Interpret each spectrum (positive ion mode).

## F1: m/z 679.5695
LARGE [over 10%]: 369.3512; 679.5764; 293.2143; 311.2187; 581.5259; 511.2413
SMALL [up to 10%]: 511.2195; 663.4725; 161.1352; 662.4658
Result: Ion formula probably C45H75O4+. A better scan would help confirm this. (p = 0.80). Elutes at 8.7 min.
Peak assignments: m/z 369.3512 C27H45+; m/z 581.5259 C40H69O2+ (C5H6O2 lost)

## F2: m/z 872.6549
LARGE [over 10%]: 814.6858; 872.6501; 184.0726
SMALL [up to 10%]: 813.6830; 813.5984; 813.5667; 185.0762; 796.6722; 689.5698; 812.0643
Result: Ion formula probably C50H92NNaO7P+. Elutes at 7.8 min.

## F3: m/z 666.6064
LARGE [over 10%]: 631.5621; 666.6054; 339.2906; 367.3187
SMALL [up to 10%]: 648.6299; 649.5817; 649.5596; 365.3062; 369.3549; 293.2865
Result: Ion formula probably C41H80NO5+. Elutes at 8.5 min.
Peak assignments: m/z 339.2906 C21H39O3+; m/z 367.3187 C23H43O3+; m/z 631.5621 C41H75O4+ (H2O + NH3 lost); m/z 666.6054 precursor

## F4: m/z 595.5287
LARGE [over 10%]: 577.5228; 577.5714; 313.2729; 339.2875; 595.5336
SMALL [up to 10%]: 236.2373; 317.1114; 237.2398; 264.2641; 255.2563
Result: Ion formula C37H71O5+; adduct and structure open. A better scan would help confirm this. Elutes at 8.0 min.

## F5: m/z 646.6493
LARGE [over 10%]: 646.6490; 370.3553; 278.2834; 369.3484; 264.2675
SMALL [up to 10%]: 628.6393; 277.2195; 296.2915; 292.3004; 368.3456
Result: Ion formula C43H84NO2+; adduct and structure open. Elutes at 9.1 min.

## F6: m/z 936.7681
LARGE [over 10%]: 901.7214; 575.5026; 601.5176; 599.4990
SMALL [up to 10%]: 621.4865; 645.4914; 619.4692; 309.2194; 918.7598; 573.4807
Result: Ion formula probably C59H102NO7+. Elutes at 9.0 min.
Peak assignments: m/z 309.2194 C22H29O+; m/z 575.5026 C37H67O4+; m/z 599.4990 C39H67O4+; m/z 601.5176 C39H69O4+; m/z 619.4692 C41H63O4+; m/z 621.4865 C41H65O4+; m/z 901.7214 C59H97O6+ (H2O + NH3 lost)

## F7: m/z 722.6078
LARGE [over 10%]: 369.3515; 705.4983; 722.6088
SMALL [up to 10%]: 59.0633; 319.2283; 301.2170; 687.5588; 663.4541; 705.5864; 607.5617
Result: Likely the lipid CE 20:4;O2 (C47H76O4, [M+NH4]+). A better scan would help confirm this. (p = 0.86). Elutes at 8.8 min.
Peak assignments: m/z 301.2170 C20H29O2+; m/z 369.3515 C27H45+; m/z 722.6088 precursor

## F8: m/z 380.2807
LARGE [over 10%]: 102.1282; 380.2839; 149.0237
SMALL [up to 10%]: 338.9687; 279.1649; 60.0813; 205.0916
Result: Ranked ion formulas (unconfirmed): C22H38NO4+ (score 0.54, explains 73%). Top candidate: [M+H]+ of C22H37NO4. Under C22H38NO4+: main product ions: 149.0237 C8H5O3+, 102.1282 C6H16N+. Elutes at 8.1 min.

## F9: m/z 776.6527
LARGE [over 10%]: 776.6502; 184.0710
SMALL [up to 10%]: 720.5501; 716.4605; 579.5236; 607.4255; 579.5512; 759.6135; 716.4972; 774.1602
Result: Ion formula probably C44H91NO7P+. Elutes at 8.1 min.

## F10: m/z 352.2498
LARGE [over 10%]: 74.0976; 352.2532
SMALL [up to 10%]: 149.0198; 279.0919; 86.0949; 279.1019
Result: Ion formula probably C20H34NO4+. A better scan would help confirm this. Elutes at 8.4 min.

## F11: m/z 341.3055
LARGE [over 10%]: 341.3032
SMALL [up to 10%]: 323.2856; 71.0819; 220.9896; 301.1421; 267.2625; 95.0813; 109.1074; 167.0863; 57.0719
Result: Ion formula probably C21H41O3+. Elutes at 8.5 min.

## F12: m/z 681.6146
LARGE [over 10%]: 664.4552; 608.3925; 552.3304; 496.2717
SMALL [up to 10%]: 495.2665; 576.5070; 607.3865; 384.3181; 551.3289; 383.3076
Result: Ion formula C41H81N2O5+; adduct and structure open. Another ion of the same compound would help confirm this. Some main peaks are unassigned, so the spectrum may be mixed. Elutes at 8.5 min.

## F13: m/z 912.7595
LARGE [over 10%]: 877.7275; 912.7534; 597.4818
SMALL [up to 10%]: 599.4988; 595.4701; 859.7166; 601.5225; 575.5008; 765.6024; 261.2176
Result: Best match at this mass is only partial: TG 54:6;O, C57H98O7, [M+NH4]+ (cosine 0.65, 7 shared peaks). Elutes at 8.8 min.

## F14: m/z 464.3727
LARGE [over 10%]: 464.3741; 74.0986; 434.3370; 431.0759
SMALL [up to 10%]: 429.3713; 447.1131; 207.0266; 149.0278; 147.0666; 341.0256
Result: Ion formula probably C28H50NO4+. A better scan would help confirm this. Elutes at 8.4 min.

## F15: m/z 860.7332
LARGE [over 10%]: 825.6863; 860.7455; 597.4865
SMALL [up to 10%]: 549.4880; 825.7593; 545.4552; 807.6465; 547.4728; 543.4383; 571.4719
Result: Ion formula C53H98NO7+; adduct and structure open. Elutes at 8.7 min.

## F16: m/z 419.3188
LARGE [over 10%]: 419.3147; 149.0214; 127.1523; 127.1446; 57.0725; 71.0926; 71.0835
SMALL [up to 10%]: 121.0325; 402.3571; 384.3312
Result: Ion formula probably C26H43O4+. A better scan would help confirm this. Elutes at 8.7 min.

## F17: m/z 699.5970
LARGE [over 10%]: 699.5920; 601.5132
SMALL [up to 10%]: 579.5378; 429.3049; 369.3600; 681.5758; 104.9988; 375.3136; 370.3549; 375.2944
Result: Reads as inorganic or metal-containing ion. (p = 0.80). Elutes at 9.1 min.

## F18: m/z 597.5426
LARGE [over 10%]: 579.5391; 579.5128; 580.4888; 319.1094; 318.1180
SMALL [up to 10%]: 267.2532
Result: Ion formula probably C37H73O5+. A better scan would help confirm this. Elutes at 8.5 min.

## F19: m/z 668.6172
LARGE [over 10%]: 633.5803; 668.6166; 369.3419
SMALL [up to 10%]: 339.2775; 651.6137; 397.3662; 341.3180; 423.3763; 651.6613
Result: Ion formula probably C41H82NO5+. Elutes at 8.9 min.
Peak assignments: m/z 633.5803 C41H77O4+ (H2O + NH3 lost); m/z 668.6166 precursor

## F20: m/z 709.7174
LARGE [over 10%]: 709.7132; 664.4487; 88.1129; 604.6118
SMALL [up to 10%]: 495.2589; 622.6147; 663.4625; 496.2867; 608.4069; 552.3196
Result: Fragments with one fitting formula: 88.1129 C5H14N+. Elutes at 8.5 min.

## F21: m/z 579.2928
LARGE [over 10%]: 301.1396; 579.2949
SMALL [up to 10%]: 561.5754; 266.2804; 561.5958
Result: Ion formula probably C32H44NaO8+. (p = 0.76). Elutes at 8.1 min.
Peak assignments: m/z 301.1396 C16H22NaO4+; m/z 579.2949 precursor

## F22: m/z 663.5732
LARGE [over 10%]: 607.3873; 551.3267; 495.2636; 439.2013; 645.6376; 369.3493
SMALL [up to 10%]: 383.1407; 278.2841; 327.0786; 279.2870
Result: Ion formula C45H75O3+; adduct and structure open. A better scan would help confirm this. Some main peaks are unassigned, so the spectrum may be mixed. Elutes at 8.6 min.

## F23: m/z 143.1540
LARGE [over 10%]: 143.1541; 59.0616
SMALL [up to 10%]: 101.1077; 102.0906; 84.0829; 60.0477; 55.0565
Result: Ion formula probably C8H19N2+. This spectrum alone may not be enough to confirm it. Elutes at 8.5 min.

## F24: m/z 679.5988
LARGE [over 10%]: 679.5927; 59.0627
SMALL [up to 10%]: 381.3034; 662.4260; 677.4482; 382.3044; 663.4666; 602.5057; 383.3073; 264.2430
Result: Ion formula probably C41H79N2O5+. Another ion of the same compound would help confirm this. Elutes at 8.1 min.

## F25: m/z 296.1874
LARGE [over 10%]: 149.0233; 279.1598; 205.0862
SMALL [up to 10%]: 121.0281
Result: [M+NH4]+ of C16H22O4; probably Dibutyl phthalate, CCCCOC(=O)c1ccccc1C(=O)OCCCC or a near isomer. (p = 0.90). Elutes at 8.7 min.
Peak assignments: m/z 149.0233 C8H5O3+; m/z 279.1598 C16H23O4+ (NH3 lost)
Chance of each structure for C16H22O4 [M+NH4]+: 45% Dibutyl phthalate, CCCCOC(=O)c1ccccc1C(=O)OCCCC; 3% Diisobutyl phthalate, CC(C)COC(=O)c1ccccc1C(=O)OCC(C)C; 52% not listed

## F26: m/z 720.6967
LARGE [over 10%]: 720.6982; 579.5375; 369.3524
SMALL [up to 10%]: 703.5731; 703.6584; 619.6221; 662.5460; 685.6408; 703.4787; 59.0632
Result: Ion formula probably C48H91NNaO+. A better scan would help confirm this. (p = 0.74). Elutes at 8.7 min.
Peak assignments: m/z 369.3524 C27H45+; m/z 579.5375 C38H70NNaO+•; m/z 720.6982 precursor

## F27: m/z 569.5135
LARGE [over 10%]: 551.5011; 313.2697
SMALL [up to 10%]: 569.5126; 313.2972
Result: Ion formula probably C35H69O5+. Elutes at 8.0 min.
Peak assignments: m/z 551.5011 C35H67O4+ (H2O lost); m/z 569.5126 precursor

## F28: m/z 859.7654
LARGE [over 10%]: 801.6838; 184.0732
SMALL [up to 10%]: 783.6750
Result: A weak lead: SM 45:0;O2, C50H103N2O6P, [M+H]+. (p = 0.53). Elutes at 7.9 min.
Peak assignments: m/z 184.0732 C5H15NO4P+; m/z 801.6838 C46H94N2O6P+ (C4H10 lost)

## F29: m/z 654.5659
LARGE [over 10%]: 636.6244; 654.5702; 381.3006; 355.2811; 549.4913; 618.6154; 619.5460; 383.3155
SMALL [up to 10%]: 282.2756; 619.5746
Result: Ion formula C39H76NO6+; adduct and structure open. A better scan would help confirm this. Elutes at 8.4 min.

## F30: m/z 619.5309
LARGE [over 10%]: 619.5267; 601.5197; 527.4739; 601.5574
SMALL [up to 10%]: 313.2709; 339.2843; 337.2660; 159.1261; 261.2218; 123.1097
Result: Likely formula C39H70O5 ([M+H]+, ion C39H71O5+). (p = 0.80). Elutes at 7.8 min.
Peak assignments: m/z 261.2218 C18H29O+; m/z 601.5197 C39H69O4+ (H2O lost); m/z 619.5267 precursor

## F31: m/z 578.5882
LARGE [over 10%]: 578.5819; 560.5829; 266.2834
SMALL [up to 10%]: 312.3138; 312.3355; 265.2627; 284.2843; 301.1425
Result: Ion formula C38H76NO2+; adduct and structure open. A better scan would help confirm this. Elutes at 8.1 min.

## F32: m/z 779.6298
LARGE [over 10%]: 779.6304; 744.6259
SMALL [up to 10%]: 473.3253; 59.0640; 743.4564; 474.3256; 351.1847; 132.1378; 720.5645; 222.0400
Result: Ion formula probably C49H83N2O5+. Another ion of the same compound would help confirm this. Elutes at 8.6 min.

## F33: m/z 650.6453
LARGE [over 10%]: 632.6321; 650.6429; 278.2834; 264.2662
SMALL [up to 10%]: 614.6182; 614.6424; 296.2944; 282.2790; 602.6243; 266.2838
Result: A weak lead: Cer 42:1;O2, C42H83NO3, [M+H]+. (p = 0.53). Elutes at 8.8 min.
Peak assignments: m/z 278.2834 C19H36N+; m/z 632.6321 C42H82NO2+ (H2O lost); m/z 650.6429 precursor

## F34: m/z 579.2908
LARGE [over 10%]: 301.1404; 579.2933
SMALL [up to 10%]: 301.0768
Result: Ion formula probably C32H44NaO8+. A better scan would help confirm this. (p = 0.78). Elutes at 8.6 min.
Peak assignments: m/z 301.1404 C16H22NaO4+; m/z 579.2933 precursor

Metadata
Run details: method: positive mode QTOF; run type: pooled QC
Title: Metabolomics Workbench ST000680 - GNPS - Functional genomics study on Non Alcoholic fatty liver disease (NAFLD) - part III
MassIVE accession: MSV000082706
